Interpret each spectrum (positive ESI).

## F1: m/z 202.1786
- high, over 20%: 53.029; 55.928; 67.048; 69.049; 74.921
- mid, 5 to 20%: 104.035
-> Tentative composition C11H24NO2+. Much of the strong signal is not assigned to this ion. Elutes at 0.4 min.

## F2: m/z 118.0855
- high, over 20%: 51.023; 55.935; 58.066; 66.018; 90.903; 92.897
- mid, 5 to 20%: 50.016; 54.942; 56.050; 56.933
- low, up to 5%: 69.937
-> Tentative composition C5H12NO2+. Much of the strong signal is not assigned to this ion. Elutes at 0.4 min.

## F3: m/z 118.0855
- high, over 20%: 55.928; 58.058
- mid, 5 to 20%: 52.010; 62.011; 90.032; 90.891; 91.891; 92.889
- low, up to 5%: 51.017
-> Tentative composition C5H12NO2+. Much of the strong signal is not assigned to this ion. Elutes at 0.4 min.

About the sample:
Sample origin: Antarctic bacteria
Instrument: Agilent QTOF
Preparation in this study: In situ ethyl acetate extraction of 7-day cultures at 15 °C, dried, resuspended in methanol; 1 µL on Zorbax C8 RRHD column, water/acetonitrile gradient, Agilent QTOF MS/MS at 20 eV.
Sample: medium: CGA
Project: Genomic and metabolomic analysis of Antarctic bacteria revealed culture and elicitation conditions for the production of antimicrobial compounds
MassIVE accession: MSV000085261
